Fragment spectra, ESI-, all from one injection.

{"spectrum": "S1", "precursor_mz": 585.1994, "ce": 30, "peak_list": [[157.0245, 9], [201.0169, 100, "C9H6NaO4-"]]}
-> Best ion formula, uncertain: C28H34NaO12-. This ion alone may not settle the call. RT 4.7 min.

{"spectrum": "S2", "precursor_mz": 337.0931, "ce": 30, "peak_list": [[127.0391, 3], [173.0467, 4], [191.0558, 100, "C7H11O6-"]]}
-> Likely O=C(C=Cc1ccc(O)cc1)OC1CC(O)(C(=O)O)CC(O)C1O or a close isomer (C16H18O8, [M-H]-). Likely class: Organooxygen compounds. RT 3.8 min.
Chance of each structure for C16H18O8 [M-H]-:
  O=C(C=Cc1ccc(O)cc1)OC1CC(O)(C(=O)O)CC(O)C1O: 28%
  O=C(C=Cc1ccc(O)cc1)OC1(C(=O)O)CC(O)C(O)C(O)C1: 13%
  4-P-Coumaroylquinic acid, O=C(C=Cc1ccc(O)cc1)OC1C(O)CC(O)(C(=O)O)CC1O: 3%
  O=C(C=Cc1ccc(O)cc1)OC(=O)C1(O)CC(O)C(O)C(O)C1: 3%
  none of these: 53%

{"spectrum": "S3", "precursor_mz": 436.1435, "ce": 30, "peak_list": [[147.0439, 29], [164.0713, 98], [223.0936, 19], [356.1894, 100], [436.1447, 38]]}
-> Best ion formula, uncertain: C19H27NNaO7S-. This ion alone may not settle the call. RT 4.5 min.

{"spectrum": "S4", "precursor_mz": 533.1344, "ce": 30, "peak_list": [[179.0352, 55, "C9H7O4-"], [191.0566, 100, "C7H11O6-"]]}
-> Ion C25H25O13-, likely [M-H]- of C25H26O13; structure open. RT 1.2 min.

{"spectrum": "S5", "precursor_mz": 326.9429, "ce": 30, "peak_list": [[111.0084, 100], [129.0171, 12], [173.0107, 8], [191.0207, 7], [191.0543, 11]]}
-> By mass alone: 111.0084 C5H3O3-. Ranked ion formulas (unconfirmed): C11H5BrFN2O4-, score 0.17. RT 0.7 min.

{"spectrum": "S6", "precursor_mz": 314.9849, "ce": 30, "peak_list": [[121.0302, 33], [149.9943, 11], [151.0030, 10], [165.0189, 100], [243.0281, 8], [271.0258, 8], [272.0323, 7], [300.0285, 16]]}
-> Ranked ion formulas (unconfirmed): C11H8ClN2O5S-, score 0.09. The spectrum may be mixed. RT 4.1 min.

{"spectrum": "S7", "precursor_mz": 449.2768, "ce": 30, "peak_list": [[287.2230, 36, "C16H31O4-"], [431.2643, 13, "C22H39O8- (loss of H2O)"], [449.2767, 100, "precursor"]]}
-> Ion C22H41O9-, likely [M-H]- of C22H42O9; structure open. RT 4.5 min.

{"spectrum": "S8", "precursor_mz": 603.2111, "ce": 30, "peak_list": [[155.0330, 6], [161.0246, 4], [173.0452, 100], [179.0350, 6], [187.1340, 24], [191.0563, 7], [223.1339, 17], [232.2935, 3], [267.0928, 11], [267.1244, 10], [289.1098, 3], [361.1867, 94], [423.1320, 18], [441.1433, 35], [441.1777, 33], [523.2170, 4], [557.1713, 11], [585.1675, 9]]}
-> Ranked ion formulas (unconfirmed): C31H31N4O9-, score 0.15. The spectrum may be mixed. RT 4.2 min.

{"spectrum": "S9", "precursor_mz": 677.1549, "ce": 30, "peak_list": [[301.0743, 7], [319.0869, 100, "C9H19O12-"], [402.9140, 4]]}
-> Best ion formula, uncertain: C27H33O20-. This scan alone may not settle the call. RT 3.6 min.

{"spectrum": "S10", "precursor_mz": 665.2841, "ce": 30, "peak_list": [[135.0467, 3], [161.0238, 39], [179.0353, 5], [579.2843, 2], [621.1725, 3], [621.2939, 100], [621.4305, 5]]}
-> Ion formula C33H45O14-; adduct and structure open. RT 4.4 min.

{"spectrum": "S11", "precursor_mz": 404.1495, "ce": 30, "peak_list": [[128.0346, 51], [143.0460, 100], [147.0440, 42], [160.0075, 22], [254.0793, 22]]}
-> By mass alone: 143.0460 C5H7N2O3-, 128.0346 C5H6NO3-. Ranked ion formulas (unconfirmed): C16H26N3O7S-, score 0.09. RT 3.6 min.

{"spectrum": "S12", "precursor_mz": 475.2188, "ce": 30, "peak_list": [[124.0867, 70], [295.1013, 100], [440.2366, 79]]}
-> Best ion formula, uncertain: C22H35O11-. This ion alone may not settle the call. Much of the strong signal is not assigned to this ion. RT 4.4 min.

{"spectrum": "S13", "precursor_mz": 434.2188, "ce": 30, "peak_list": [[164.0711, 100, "C9H10NO2-"], [206.0828, 71, "C11H12NO3-"]]}
-> Best ion formula, uncertain: C23H32NO7-. This ion alone may not settle the call. RT 4.5 min.

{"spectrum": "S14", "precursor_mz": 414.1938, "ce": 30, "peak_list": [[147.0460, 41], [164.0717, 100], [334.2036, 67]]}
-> Best ion formula, uncertain: C23H28NO6-. RT 4.5 min.

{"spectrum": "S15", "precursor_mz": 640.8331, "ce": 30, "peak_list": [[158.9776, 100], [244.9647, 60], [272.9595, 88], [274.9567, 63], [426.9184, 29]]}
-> Reads as inorganic or metal-containing ion. RT 0.6 min.

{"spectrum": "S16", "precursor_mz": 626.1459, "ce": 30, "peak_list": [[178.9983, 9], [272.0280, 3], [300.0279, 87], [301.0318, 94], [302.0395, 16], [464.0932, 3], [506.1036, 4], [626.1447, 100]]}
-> Ion formula C27H29O17-; adduct and structure open. What was isolated is the M+1 isotope of that ion. RT 3.7 min.

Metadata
Organism or sample type: Ipomoea batatas
MS platform: Shimadzu LCMS-9030
Sample: extract: 80% methanol; method: reversed-phase C18, negative mode, Shimadzu LCMS-9030 qTOF; material: leaves; strain: Blesbok; sample source: leaves Biological Replication; number: 1
Data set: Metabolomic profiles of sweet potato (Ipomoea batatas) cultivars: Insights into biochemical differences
